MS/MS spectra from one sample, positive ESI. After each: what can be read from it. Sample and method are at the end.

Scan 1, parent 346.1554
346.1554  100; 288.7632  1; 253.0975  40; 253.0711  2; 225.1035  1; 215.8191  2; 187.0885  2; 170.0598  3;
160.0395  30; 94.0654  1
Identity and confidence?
Best ion formula, uncertain: C21H20N3O2+. Confidence 0.83. RT 3.8 min.
Annotated peaks: 346.1554 C21H20N3O2+ precursor | 253.0975 C15H13N2O2+ | 170.0598 C11H8NO+ | 160.0395 C9H6NO2+
Ranked candidates for C21H19N3O2 [M+H]+: 0.11 O=C(Nc1ccccc1)N1CCc2c3n(c4ccccc24)C(=O)CCC31 | 0.06 2,6-dimethyl-3-N,5-N-diphenylpyridine-3,5-dicarboxamide, Cc1nc(C)c(C(=O)Nc2ccccc2)cc1C(=O)Nc1ccccc1 | 0.83 not listed

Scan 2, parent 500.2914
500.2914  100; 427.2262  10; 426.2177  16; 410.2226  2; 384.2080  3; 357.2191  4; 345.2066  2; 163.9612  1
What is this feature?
Formula candidates: C31H38N3O3+ 0.43. RT 4.3 min.

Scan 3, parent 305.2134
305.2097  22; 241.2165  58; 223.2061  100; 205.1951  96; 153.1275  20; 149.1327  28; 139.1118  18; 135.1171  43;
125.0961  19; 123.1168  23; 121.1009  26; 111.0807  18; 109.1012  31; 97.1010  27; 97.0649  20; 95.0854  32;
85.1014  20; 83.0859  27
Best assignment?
Small ions: 97.1010 C7H13+, 97.0649 C6H9O+, 95.0854 C7H11+, 85.1014 C6H13+, 83.0859 C6H11+. Formula candidates: C16H33O3S+ 0.41. RT 4.1 min.

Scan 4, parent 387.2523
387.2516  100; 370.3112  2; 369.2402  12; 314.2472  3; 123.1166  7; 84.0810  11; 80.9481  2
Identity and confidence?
Small ions: 123.1166 C9H15+, 84.0810 C5H10N+. RT 4.3 min.

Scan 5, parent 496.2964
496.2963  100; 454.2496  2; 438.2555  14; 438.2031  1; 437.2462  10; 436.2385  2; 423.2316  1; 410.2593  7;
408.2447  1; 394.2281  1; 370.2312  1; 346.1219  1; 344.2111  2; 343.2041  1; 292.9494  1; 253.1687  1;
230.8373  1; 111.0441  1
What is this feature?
Neutral losses: C3H6 to 454.2496. Small ions: 111.0441 C6H7O2+. Formula candidates: C32H38N3O2+ 0.16. RT 4.8 min.

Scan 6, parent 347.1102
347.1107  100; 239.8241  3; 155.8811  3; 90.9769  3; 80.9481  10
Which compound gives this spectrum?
Best ion formula, uncertain: C16H20NaO7+. Another ion of the same compound would help confirm this. RT 3.5 min.

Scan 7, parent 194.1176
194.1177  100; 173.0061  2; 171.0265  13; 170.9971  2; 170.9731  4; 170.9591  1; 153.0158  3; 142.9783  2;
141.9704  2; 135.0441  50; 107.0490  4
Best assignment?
Composition C11H16NO2+; not identified further. This scan alone may not settle the call. Confidence 0.97. RT 0.4 min.
Annotated peaks: 194.1177 C11H16NO2+ precursor | 135.0441 C8H7O2+ | 107.0490 C7H7O+

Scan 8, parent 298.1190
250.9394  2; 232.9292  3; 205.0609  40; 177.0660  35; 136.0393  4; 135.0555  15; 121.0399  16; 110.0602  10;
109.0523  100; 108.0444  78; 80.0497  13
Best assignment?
Likely formula C16H15N3O3 ([M+H]+, ion C16H16N3O3+). Confidence 0.75. RT 5.0 min.
Annotated peaks: 205.0609 C10H9N2O3+ | 177.0660 C9H9N2O2+ | 135.0555 C7H7N2O+ | 121.0399 C6H5N2O+ | 110.0602 C6H8NO+ | 109.0523 C6H7NO+• | 108.0444 C6H6NO+ | 80.0497 C5H6N+
Ranked candidates for C16H15N3O3 [M+H]+: 0.10 CC(O)=C(N=Nc1ccccc1O)C(=O)Nc1ccccc1 | 0.07 COc1cc(-c2nc(-c3ccc(C)c(OC)c3)no2)ccn1 | 0.06 2-[(2-hydroxyphenyl)diazenyl]-3-oxo-N-phenylbutanamide, CC(=O)C(N=Nc1ccccc1O)C(=O)Nc1ccccc1 | 0.77 not listed

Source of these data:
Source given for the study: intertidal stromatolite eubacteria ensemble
Instrument: Q Exactive
Preparation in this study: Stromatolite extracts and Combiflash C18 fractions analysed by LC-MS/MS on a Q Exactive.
Run details: setting: intertidal pool
Project: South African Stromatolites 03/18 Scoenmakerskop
